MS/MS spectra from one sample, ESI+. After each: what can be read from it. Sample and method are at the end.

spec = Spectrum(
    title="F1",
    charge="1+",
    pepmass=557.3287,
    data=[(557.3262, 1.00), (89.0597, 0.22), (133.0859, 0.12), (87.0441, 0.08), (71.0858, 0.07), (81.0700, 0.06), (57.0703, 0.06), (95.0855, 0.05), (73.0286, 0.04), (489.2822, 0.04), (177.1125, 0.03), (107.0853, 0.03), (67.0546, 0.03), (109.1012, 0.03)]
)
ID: Fragments with one fitting formula: 109.1012 C8H13+, 107.0853 C8H11+, 95.0855 C7H11+, 89.0597 C4H9O2+, 87.0441 C4H7O2+, 81.0700 C6H9+, 73.0286 C3H5O2+, 71.0858 C5H11+, 67.0546 C5H7+, 57.0703 C4H9+. Commonly read as 89.0597 (polyethylene glycol unit), though other structures fit. Formula candidates: C29H49O10+, score 0.20. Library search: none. tR 7.0 min.

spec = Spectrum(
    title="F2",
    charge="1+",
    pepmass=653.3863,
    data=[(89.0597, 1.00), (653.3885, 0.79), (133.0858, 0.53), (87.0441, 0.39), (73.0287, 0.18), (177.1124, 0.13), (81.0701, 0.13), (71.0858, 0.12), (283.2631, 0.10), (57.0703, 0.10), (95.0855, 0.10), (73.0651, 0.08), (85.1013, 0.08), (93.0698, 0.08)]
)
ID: Likely formula C33H58O11 ([M+Na]+, ion C33H58NaO11+). A better scan would help confirm this. tR 6.8 min.
Annotated peaks: 57.0703 C4H9+; 71.0858 C5H11+; 73.0287 C3H5O2+; 73.0651 C4H9O+; 81.0701 C6H9+; 85.1013 C6H13+; 87.0441 C4H7O2+; 89.0597 C4H9O2+; 93.0698 C7H9+; 95.0855 C7H11+; 177.1124 C8H17O4+; 283.2631 C18H35O2+; 653.3885 C33H58NaO11+ precursor

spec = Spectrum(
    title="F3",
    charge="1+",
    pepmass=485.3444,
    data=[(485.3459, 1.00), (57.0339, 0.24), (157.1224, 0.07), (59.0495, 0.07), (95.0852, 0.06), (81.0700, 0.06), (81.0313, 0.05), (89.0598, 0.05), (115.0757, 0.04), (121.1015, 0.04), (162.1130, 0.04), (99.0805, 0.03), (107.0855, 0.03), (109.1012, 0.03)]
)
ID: Fragments with one fitting formula: 162.1130 C7H16NO3+, 157.1224 C9H17O2+, 121.1015 C9H13+, 115.0757 C6H11O2+, 109.1012 C8H13+, 107.0855 C8H11+, 99.0805 C6H11O+, 95.0852 C7H11+, 89.0598 C4H9O2+, 81.0700 C6H9+, 59.0495 C3H7O+, 57.0339 C3H5O+. Commonly read as 89.0598 (polyethylene glycol unit), though other structures fit. Formula candidates: C25H50NaO7+, score 0.10. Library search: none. tR 7.7 min.

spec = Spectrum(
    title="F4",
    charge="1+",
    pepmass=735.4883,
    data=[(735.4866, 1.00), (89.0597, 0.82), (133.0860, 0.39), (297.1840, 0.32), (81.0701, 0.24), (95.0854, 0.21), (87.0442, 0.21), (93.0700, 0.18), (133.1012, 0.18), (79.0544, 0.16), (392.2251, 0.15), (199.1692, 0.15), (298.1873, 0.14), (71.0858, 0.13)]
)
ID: Likely formula C36H72O13 ([M+Na]+, ion C36H72NaO13+). This ion alone may not settle the call. tR 5.9 min.
Annotated peaks: 71.0858 C5H11+; 79.0544 C6H7+; 81.0701 C6H9+; 87.0442 C4H7O2+; 89.0597 C4H9O2+; 93.0700 C7H9+; 95.0854 C7H11+; 199.1692 C12H23O2+; 735.4866 C36H72NaO13+ precursor

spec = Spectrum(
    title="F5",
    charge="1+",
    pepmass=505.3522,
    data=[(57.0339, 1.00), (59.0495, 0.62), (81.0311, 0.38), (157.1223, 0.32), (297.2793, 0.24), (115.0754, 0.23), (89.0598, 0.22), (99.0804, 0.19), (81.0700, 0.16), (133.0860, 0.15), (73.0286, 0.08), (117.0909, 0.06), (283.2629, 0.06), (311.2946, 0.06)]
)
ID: Tentative composition C30H49O6+. tR 8.0 min.
Annotated peaks: 57.0339 C3H5O+; 59.0495 C3H7O+; 73.0286 C3H5O2+; 81.0700 C6H9+; 99.0804 C6H11O+; 115.0754 C6H11O2+; 117.0909 C6H13O2+; 157.1223 C9H17O2+; 283.2629 C18H35O2+; 297.2793 C19H37O2+; 311.2946 C20H39O2+ (C10H10O4 lost)

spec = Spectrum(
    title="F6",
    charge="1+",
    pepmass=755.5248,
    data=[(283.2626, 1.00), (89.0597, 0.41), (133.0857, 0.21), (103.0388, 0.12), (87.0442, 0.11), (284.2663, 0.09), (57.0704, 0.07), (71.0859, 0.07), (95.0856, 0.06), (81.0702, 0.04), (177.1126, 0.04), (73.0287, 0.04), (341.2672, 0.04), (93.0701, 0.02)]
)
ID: Fragments with one fitting formula: 103.0388 C4H7O3+, 95.0856 C7H11+, 89.0597 C4H9O2+, 87.0442 C4H7O2+, 71.0859 C5H11+, 57.0704 C4H9+. Commonly read as 89.0597 (polyethylene glycol unit), though other structures fit. Formula: undetermined. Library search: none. tR 7.9 min.

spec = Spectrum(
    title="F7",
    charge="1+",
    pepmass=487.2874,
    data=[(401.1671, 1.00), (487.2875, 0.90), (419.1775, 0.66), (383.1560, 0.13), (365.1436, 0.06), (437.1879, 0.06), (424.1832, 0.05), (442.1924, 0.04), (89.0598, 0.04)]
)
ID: Tentative composition C23H44NaO9+. This ion alone may not settle the call. Much of the strong signal is not assigned to this ion. tR 5.8 min.

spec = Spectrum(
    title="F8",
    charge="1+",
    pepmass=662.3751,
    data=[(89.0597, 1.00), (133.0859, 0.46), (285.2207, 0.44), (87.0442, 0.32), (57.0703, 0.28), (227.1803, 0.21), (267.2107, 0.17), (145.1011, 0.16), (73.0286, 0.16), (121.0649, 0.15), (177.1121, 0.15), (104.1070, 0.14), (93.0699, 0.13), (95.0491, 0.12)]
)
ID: Likely formula C32H52O13 ([M+NH4]+, ion C32H56NO13+). tR 6.2 min.
Annotated peaks: 57.0703 C4H9+; 73.0286 C3H5O2+; 87.0442 C4H7O2+; 89.0597 C4H9O2+; 93.0699 C7H9+; 95.0491 C6H7O+; 121.0649 C8H9O+; 145.1011 C11H13+; 177.1121 C8H17O4+; 227.1803 C17H23+; 267.2107 C20H27+; 285.2207 C20H29O+

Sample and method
Species: Homo sapiens
Acquired on: Q Exactive
Study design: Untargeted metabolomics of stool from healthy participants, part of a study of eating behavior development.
Clinical group: healthy
Method: C18 RP-UHPLC, Q Exactive, positive mode
Material: stool
Extract: ethanol-water (9:1)
Dataset: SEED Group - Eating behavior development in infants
